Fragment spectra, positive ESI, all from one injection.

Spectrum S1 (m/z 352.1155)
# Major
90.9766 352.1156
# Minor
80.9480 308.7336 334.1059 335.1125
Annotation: Ion formula C18H19NNaO5+; adduct and structure open. Another ion of the same compound would help confirm this. Eluted at 3.9 min.

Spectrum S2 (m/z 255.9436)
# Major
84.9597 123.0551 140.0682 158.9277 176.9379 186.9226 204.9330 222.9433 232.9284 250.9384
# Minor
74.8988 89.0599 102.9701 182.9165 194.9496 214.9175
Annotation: Reads as inorganic or metal-containing ion. Confidence 0.80. Eluted at 3.9 min.

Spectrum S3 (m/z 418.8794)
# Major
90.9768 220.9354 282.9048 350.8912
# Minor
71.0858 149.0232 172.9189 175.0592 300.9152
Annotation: Reads as inorganic or metal-containing ion. Confidence 0.80. Eluted at 3.8 min.

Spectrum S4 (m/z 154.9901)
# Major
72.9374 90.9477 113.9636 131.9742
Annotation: Reads as inorganic or metal-containing ion. Confidence 0.80. Eluted at 4.0 min.

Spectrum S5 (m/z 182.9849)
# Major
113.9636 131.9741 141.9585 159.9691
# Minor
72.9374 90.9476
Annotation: Reads as inorganic or metal-containing ion. Confidence 0.80. Eluted at 4.3 min.

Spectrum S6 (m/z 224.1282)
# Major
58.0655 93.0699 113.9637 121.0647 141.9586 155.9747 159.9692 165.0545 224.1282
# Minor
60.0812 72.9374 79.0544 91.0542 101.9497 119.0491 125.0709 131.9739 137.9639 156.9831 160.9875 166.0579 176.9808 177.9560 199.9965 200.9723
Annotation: Ion formula C12H18NO3+; adduct and structure open. Eluted at 4.0 min.

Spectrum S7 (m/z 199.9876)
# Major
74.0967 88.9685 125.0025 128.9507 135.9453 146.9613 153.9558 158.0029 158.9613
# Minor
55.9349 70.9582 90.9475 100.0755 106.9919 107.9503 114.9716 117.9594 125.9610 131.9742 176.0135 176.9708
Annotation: Reads as inorganic or metal-containing ion. Confidence 0.80. Eluted at 4.2 min.

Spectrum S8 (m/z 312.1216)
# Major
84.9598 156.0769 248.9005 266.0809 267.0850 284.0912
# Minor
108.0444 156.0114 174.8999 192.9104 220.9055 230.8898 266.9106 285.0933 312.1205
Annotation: Neutral losses: C2H4 to 284.0912, C2H6O to 266.0809. Eluted at 4.0 min.

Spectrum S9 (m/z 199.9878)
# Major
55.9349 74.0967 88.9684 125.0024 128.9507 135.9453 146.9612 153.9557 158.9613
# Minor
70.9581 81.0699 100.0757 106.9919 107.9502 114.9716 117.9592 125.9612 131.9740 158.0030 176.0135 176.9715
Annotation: Probably not a sample metabolite as such: iron adduct ion, FeC5H8N2O3+. Confidence 0.93. Eluted at 4.4 min.

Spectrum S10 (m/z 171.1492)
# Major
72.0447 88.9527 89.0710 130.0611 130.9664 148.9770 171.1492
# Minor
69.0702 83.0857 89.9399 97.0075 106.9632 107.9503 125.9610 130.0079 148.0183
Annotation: Likely formula C9H18N2O ([M+H]+, ion C9H19N2O+). Eluted at 4.2 min.

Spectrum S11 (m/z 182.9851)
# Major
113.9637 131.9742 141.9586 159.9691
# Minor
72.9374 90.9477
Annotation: Reads as inorganic or metal-containing ion. Confidence 0.80. Eluted at 4.2 min.

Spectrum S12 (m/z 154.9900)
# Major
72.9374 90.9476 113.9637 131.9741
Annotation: Reads as inorganic or metal-containing ion. Confidence 0.80. Eluted at 4.3 min.

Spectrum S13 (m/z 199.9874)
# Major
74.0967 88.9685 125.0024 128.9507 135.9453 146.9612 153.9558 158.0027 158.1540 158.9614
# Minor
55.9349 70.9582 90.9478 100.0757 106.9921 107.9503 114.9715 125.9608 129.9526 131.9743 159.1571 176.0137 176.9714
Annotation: Reads as inorganic or metal-containing ion. Confidence 0.80. Eluted at 4.0 min.

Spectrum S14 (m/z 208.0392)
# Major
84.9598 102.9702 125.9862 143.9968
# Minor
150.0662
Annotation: Probably not a sample metabolite as such: calcium adduct ion, CaC7H10N3O2+. Confidence 0.80. Eluted at 4.3 min.

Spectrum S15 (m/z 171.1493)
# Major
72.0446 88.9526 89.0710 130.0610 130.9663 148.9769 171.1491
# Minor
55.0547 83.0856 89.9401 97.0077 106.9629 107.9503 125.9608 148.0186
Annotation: Likely formula C9H18N2O ([M+H]+, ion C9H19N2O+). Eluted at 4.3 min.

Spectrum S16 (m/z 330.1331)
# Major
90.9767 284.0912 [C16H14NO4+ (C2H6O lost)] 285.0948 302.1016 [C16H16NO5+ (C2H4 lost)]
# Minor
80.9480 132.9872 220.9342 237.9087 303.1057
Annotation: Likely formula C18H19NO5 ([M+H]+, ion C18H20NO5+). A better scan would help confirm this. Confidence 0.91. Eluted at 3.9 min.

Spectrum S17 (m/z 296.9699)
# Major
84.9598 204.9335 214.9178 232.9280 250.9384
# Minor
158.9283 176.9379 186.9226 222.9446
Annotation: Reads as inorganic or metal-containing ion. Confidence 0.80. Eluted at 3.9 min.

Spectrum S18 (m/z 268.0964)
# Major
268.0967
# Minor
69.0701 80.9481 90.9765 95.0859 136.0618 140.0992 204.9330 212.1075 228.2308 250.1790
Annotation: Ion formula probably C16H14NO3+. A better scan would help confirm this. Eluted at 4.2 min.

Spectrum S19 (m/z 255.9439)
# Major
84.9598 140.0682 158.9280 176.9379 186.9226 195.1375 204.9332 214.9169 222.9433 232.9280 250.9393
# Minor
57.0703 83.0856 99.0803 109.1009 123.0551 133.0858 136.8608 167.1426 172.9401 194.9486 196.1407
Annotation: Reads as inorganic or metal-containing ion. Confidence 0.80. Eluted at 4.3 min.

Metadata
Organism: Mus musculus
Instrument: Q Exactive
Preparation in this study: Fecal extracts; Kinetex C18 UHPLC, 9 min gradient water/acetonitrile with 0.1% formic acid; Q Exactive positive mode data-dependent MS/MS, MS1 150-1500 m/z.
Strain: C57BL/6N
Method: C18 UHPLC, Q Exactive, positive mode
Run type: standard
Material: feces
Project: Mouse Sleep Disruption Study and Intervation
